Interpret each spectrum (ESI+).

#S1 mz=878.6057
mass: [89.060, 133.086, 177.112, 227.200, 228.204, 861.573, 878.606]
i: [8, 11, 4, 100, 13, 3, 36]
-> Likely CCCCCCCCCCCC(=O)OCCOCCOCCOCCOCCOCCOCCOCCOCCOCCOCCOCCOCCOCCOCCO or a close isomer (C42H84O17, [M+NH4]+). Eluted at 6.2 min.
Ranked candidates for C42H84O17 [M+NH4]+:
  CCCCCCCCCCCC(=O)OCCOCCOCCOCCOCCOCCOCCOCCOCCOCCOCCOCCOCCOCCOCCO (76%)
  none of these (24%)
Peaks:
  89.060 = C4H9O2+
  133.086 = C6H13O3+
  177.112 = C8H17O4+
  227.200 = C14H27O2+
  878.606 = precursor

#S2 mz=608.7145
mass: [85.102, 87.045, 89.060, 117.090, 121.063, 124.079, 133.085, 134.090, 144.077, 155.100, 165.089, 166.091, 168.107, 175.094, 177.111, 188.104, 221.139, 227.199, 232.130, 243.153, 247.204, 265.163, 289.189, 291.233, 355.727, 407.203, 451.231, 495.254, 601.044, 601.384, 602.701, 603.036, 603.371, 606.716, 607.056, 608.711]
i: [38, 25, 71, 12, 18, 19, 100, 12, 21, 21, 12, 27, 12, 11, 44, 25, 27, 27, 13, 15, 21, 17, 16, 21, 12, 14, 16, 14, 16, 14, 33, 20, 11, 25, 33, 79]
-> Small ions: 89.060 C4H9O2+, 87.045 C4H7O2+. Formula: undetermined. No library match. Eluted at 6.2 min.

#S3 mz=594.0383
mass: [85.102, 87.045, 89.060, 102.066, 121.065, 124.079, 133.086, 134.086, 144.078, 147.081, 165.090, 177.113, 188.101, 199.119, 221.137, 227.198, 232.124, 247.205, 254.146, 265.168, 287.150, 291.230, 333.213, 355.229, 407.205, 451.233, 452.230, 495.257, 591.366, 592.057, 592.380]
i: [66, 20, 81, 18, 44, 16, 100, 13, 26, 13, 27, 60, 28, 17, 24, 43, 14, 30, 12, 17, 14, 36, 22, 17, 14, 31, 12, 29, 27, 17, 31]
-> Small ions: 133.086 C6H13O3+, 121.065 C8H9O+, 102.066 C3H8N3O+, 89.060 C4H9O2+, 87.045 C4H7O2+, 85.102 C6H13+. Formula: undetermined. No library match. Eluted at 6.1 min.

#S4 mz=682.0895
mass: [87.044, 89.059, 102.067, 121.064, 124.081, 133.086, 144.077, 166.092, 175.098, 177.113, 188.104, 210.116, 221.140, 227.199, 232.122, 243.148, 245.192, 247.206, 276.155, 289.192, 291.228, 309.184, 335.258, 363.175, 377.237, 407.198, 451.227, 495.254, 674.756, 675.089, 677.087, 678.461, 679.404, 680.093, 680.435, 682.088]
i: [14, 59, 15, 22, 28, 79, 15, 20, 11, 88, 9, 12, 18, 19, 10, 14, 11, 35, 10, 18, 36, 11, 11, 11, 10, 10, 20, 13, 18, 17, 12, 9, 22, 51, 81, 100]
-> Small ions: 133.086 C6H13O3+, 89.059 C4H9O2+, 87.044 C4H7O2+. Formula: undetermined. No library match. Eluted at 6.1 min.

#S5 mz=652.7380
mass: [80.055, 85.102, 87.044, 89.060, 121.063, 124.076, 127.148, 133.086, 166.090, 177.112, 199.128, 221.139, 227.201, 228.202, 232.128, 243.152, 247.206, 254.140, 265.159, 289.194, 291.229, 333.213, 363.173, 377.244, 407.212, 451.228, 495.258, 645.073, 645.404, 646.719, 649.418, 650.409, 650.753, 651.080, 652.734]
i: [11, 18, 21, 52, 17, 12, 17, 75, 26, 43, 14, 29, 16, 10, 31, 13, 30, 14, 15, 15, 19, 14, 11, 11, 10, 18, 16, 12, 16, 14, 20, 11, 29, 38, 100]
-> Small ions: 133.086 C6H13O3+, 127.148 C9H19+, 124.076 C7H10NO+, 89.060 C4H9O2+, 87.044 C4H7O2+. Formula: undetermined. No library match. Eluted at 6.1 min.

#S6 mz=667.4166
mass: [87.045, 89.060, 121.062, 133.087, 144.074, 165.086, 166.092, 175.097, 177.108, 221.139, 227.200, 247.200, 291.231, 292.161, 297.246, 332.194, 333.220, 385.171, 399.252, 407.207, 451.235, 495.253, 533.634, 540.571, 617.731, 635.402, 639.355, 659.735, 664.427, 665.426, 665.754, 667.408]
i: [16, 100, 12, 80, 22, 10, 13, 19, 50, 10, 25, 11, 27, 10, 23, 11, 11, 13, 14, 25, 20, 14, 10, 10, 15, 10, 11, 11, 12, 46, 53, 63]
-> Small ions: 133.087 C6H13O3+, 89.060 C4H9O2+. Formula: undetermined. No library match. Eluted at 6.1 min.

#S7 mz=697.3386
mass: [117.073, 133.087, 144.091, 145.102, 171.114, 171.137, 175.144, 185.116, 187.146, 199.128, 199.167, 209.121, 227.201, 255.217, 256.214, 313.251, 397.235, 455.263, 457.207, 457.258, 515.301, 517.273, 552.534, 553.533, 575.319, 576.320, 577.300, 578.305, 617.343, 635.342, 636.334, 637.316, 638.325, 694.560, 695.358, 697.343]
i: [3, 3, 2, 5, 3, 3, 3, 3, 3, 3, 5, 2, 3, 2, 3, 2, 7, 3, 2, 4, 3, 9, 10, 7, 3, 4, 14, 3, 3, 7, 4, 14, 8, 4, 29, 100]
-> Best ion formula, uncertain: C33H54NaO14+. A better scan would help confirm this. Eluted at 6.0 min.

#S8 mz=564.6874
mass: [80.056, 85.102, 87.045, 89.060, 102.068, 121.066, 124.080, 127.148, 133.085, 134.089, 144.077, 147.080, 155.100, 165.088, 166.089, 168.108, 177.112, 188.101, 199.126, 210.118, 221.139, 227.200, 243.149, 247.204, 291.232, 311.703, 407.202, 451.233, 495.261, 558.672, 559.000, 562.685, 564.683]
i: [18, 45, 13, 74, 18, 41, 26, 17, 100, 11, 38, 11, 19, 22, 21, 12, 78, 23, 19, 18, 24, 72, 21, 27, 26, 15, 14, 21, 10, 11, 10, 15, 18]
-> Small ions: 127.148 C9H19+, 89.060 C4H9O2+, 85.102 C6H13+. Formula: undetermined. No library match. Eluted at 6.2 min.

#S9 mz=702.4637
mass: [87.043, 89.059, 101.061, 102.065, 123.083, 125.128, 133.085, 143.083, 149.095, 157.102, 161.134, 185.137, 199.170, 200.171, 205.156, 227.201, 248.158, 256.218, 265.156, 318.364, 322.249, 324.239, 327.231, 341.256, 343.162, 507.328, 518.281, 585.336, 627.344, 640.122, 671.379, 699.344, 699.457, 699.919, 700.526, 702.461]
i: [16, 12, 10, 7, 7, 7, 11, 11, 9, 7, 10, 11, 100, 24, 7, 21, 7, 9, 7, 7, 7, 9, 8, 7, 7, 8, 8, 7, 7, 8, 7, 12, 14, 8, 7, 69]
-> Best ion formula, uncertain: C33H68NO14+. Eluted at 6.0 min.
Ranked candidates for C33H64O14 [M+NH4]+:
  CCCCCCCCCC(=O)OCCOCCOCCOCCOCCOCCOCCOCCOCCOCCOCC(=O)OC (4%)
  CCCCCCCCCC(=O)OCCOCCOCCOCCOCCOCCOCCOCCOCCOCCOCCC(=O)O (4%)
  CCCCCCCCCCCC(=O)OCCOCCOC(OCCOCCO)C1OCC(OCCOCCO)C1OCCOCCO (3%)
  none of these (89%)
Peaks:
  87.043 = C4H7O2+
  89.059 = C4H9O2+
  133.085 = C6H13O3+
  149.095 = C10H13O+
  199.170 = C12H23O2+
  227.201 = C14H27O2+
  324.239 = C15H34NO6+
  327.231 = C22H31O2+
  518.281 = C21H44NO13+
  702.461 = precursor

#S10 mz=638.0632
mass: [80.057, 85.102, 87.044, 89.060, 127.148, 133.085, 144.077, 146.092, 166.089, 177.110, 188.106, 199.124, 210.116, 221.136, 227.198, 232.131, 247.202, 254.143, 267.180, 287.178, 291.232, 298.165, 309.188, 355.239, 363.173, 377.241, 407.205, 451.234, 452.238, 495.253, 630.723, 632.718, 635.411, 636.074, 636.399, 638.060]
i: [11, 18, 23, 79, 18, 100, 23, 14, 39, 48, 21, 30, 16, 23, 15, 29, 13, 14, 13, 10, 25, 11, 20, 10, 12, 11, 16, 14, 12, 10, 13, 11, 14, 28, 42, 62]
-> Small ions: 127.148 C9H19+, 89.060 C4H9O2+, 87.044 C4H7O2+, 85.102 C6H13+. Formula: undetermined. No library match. Eluted at 6.1 min.

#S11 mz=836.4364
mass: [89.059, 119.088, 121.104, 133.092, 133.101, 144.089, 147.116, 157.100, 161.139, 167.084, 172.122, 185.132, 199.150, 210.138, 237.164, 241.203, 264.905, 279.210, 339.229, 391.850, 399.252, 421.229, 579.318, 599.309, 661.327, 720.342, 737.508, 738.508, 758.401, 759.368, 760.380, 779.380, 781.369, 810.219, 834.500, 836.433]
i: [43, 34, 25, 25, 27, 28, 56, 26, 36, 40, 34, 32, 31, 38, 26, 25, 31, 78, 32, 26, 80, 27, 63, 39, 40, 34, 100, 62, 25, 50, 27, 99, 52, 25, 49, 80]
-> Small ions: 161.139 C6H17N4O+, 157.100 C12H13+, 147.116 C11H15+, 133.101 C10H13+, 89.059 C4H9O2+. Formula: undetermined. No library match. Eluted at 6.0 min.

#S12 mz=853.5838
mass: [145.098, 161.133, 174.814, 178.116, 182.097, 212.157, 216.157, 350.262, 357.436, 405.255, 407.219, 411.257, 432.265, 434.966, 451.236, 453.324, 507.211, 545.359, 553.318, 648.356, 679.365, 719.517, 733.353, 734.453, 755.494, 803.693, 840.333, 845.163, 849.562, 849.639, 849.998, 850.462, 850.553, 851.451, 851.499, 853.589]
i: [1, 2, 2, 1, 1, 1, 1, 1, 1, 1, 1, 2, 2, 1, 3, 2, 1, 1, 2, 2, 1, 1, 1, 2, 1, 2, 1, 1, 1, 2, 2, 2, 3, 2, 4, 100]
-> Best ion formula, uncertain: C42H86NaO15+. Another ion of the same compound would help confirm this. Eluted at 6.1 min.

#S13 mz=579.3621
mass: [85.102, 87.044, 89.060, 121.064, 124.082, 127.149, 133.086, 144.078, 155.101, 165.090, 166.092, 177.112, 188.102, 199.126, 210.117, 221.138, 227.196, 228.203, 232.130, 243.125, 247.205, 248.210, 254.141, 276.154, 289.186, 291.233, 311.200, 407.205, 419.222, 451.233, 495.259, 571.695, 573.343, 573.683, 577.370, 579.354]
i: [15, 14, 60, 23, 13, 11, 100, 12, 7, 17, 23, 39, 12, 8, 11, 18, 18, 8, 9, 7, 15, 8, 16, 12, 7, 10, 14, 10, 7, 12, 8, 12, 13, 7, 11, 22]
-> Small ions: 127.149 C9H19+, 89.060 C4H9O2+, 87.044 C4H7O2+, 85.102 C6H13+. Formula: undetermined. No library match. Eluted at 6.2 min.

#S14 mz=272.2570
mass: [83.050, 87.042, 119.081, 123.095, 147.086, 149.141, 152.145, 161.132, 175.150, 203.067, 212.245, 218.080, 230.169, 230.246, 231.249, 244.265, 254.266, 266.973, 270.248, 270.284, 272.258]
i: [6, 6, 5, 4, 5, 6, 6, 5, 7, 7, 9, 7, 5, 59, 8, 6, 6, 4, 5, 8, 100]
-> Ion formula C16H34NO2+; adduct and structure open. A better scan would help confirm this. Eluted at 6.0 min.
Peaks:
  83.050 = C5H7O+
  230.246 = C14H32NO+
  272.258 = precursor

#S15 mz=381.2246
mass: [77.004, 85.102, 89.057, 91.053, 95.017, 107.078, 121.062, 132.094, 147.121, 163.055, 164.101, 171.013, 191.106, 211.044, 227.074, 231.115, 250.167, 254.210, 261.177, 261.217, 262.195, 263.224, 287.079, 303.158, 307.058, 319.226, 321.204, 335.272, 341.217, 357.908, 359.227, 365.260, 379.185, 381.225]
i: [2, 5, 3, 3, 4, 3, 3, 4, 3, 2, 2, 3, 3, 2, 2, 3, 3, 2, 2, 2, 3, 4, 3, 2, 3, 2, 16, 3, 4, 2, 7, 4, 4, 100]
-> Best ion formula, uncertain: C19H34NaO6+. Eluted at 6.1 min.

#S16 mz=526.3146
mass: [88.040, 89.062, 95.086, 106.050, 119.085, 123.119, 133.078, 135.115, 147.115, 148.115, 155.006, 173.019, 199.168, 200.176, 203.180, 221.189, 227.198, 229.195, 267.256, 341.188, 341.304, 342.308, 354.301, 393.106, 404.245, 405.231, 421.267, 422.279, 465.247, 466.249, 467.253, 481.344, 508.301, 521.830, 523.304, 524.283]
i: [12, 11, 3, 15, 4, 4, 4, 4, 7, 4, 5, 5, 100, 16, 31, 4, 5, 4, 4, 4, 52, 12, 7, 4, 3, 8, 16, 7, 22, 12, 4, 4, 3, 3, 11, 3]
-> Tentatively the lipid LPS 18:0 (C24H48NO9P, [M+H]+). Eluted at 6.1 min.
Peaks:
  88.040 = C3H6NO2+
  106.050 = C3H8NO3+
  119.085 = C9H11+
  199.168 = C12H23O2+
  203.180 = C15H23+
  221.189 = C15H25O+
  229.195 = C17H25+
  341.304 = C21H41O3+
  354.301 = C21H40NO3+

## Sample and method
Source: Homo sapiens
Instrument: maXis impact HD
Extract: 90% ethanol-water
Method: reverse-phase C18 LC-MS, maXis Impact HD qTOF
Material: stool (fecal swab)
Project: American Gut Phase 1 - Metabolomics
